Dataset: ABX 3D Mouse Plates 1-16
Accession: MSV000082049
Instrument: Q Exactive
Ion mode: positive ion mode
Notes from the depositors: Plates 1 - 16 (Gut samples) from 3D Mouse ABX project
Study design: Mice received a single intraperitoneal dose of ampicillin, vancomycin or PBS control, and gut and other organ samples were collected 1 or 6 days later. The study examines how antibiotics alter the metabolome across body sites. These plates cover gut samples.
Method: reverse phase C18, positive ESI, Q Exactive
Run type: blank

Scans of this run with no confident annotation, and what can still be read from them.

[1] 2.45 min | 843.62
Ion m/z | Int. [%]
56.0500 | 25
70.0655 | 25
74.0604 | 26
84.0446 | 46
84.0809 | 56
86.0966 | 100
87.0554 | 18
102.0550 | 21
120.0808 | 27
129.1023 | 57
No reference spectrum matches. Formula: undetermined. Fragments with one fitting formula: 129.1023 C6H13N2O+, 120.0808 C8H10N+, 86.0966 C5H12N+, 84.0809 C5H10N+, 84.0446 C4H6NO+. Often a marker: 120.0808 (phenylalanine immonium), 86.0966 (leucine or isoleucine immonium), 84.0809 (lysine or pipecolate immonium); isomers are possible.

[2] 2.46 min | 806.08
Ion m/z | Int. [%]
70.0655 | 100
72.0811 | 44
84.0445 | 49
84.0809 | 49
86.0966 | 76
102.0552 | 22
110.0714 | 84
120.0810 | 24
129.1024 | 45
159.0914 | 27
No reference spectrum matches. Formula: undetermined. Fragments with one fitting formula: 110.0714 C5H8N3+, 86.0966 C5H12N+, 84.0809 C5H10N+, 84.0445 C4H6NO+, 70.0655 C4H8N+. Often a marker: 110.0714 (histidine immonium), 86.0966 (leucine or isoleucine immonium), 84.0809 (lysine or pipecolate immonium); isomers are possible.

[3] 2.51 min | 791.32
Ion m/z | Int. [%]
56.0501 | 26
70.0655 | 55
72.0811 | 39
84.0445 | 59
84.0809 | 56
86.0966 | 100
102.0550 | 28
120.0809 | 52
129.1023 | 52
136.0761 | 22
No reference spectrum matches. Formula: undetermined. Fragments with one fitting formula: 129.1023 C6H13N2O+, 86.0966 C5H12N+, 84.0809 C5H10N+, 84.0445 C4H6NO+, 70.0655 C4H8N+. Often a marker: 86.0966 (leucine or isoleucine immonium), 84.0809 (lysine or pipecolate immonium), 84.0445 (glutamate or glutamine fragment); isomers are possible.

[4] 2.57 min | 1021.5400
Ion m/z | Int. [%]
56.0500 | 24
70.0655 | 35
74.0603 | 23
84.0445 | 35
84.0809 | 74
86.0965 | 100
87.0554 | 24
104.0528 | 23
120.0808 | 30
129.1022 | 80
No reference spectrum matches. Formula: undetermined. Fragments with one fitting formula: 120.0808 C8H10N+, 86.0965 C5H12N+, 84.0809 C5H10N+, 84.0445 C4H6NO+, 70.0655 C4H8N+. Often a marker: 120.0808 (phenylalanine immonium), 86.0965 (leucine or isoleucine immonium), 84.0809 (lysine or pipecolate immonium); isomers are possible.

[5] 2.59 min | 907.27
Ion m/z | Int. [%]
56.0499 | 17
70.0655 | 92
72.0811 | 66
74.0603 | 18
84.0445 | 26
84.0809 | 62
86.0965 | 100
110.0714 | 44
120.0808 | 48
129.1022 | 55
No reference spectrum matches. Formula: undetermined. Fragments with one fitting formula: 129.1022 C6H13N2O+, 86.0965 C5H12N+, 84.0809 C5H10N+, 72.0811 C4H10N+, 70.0655 C4H8N+. Often a marker: 86.0965 (leucine or isoleucine immonium), 84.0809 (lysine or pipecolate immonium), 70.0655 (proline immonium); isomers are possible.

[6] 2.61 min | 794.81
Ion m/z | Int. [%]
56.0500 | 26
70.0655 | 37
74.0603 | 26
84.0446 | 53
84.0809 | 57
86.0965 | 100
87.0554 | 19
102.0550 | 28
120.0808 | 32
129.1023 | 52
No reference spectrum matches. Formula: undetermined. Fragments with one fitting formula: 129.1023 C6H13N2O+, 86.0965 C5H12N+, 84.0809 C5H10N+, 84.0446 C4H6NO+, 70.0655 C4H8N+. Often a marker: 86.0965 (leucine or isoleucine immonium), 84.0809 (lysine or pipecolate immonium), 84.0446 (glutamate or glutamine fragment); isomers are possible.

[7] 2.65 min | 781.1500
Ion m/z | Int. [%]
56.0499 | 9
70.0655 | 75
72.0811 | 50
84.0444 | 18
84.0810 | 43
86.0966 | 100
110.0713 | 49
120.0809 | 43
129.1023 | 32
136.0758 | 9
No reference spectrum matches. Formula: undetermined. Fragments with one fitting formula: 110.0713 C5H8N3+, 86.0966 C5H12N+, 84.0810 C5H10N+, 72.0811 C4H10N+, 70.0655 C4H8N+. Often a marker: 110.0713 (histidine immonium), 86.0966 (leucine or isoleucine immonium), 84.0810 (lysine or pipecolate immonium); isomers are possible.

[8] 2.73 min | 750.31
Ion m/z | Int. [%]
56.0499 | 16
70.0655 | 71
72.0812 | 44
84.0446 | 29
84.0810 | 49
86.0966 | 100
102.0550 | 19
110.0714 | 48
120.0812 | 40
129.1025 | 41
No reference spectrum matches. Formula: undetermined. Fragments with one fitting formula: 110.0714 C5H8N3+, 86.0966 C5H12N+, 84.0810 C5H10N+, 72.0812 C4H10N+, 70.0655 C4H8N+. Often a marker: 110.0714 (histidine immonium), 86.0966 (leucine or isoleucine immonium), 84.0810 (lysine or pipecolate immonium); isomers are possible.
